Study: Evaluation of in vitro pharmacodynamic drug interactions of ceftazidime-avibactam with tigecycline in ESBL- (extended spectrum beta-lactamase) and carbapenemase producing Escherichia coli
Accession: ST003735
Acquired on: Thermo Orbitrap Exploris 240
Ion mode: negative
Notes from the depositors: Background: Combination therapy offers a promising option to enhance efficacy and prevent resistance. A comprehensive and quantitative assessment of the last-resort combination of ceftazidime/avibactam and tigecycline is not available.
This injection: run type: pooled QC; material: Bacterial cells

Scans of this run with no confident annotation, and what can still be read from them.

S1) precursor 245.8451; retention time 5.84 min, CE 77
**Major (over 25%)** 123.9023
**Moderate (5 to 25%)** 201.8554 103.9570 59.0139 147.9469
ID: Reads as inorganic or metal-containing ion.

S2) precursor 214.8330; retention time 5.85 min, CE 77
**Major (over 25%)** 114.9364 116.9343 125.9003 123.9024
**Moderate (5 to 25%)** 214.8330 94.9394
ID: Reads as inorganic or metal-containing ion.

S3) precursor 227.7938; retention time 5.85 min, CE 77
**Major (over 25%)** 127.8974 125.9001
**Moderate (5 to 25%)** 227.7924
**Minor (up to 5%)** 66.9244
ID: Reads as inorganic or metal-containing ion. A better scan would help confirm this.

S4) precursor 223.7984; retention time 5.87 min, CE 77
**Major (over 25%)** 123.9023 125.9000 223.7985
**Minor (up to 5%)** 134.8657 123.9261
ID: Reads as inorganic or metal-containing ion. A better scan would help confirm this.

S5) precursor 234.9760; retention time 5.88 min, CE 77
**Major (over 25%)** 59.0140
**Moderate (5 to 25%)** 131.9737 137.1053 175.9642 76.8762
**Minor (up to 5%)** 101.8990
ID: Reads as inorganic or metal-containing ion. A better scan would help confirm this.

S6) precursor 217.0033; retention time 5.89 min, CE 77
**Major (over 25%)** 59.0139 [C2H3O2- (loss of C2H6O6S)] 174.9928 [C2H7O7S- (loss of C2H2O)]
**Moderate (5 to 25%)** 116.9347 217.0033 [precursor]
**Minor (up to 5%)** 114.9367 57.0160 125.9001 138.8688 53.9725 173.0962
ID: Tentative composition C4H9O8S-. This ion alone may not settle the call.

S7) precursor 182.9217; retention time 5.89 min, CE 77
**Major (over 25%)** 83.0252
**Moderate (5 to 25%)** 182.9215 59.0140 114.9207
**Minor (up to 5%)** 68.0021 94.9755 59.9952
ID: No annotation.

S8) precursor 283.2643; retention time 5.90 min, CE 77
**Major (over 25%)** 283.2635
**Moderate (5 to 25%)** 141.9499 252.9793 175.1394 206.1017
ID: Tentative composition C18H35O2-.
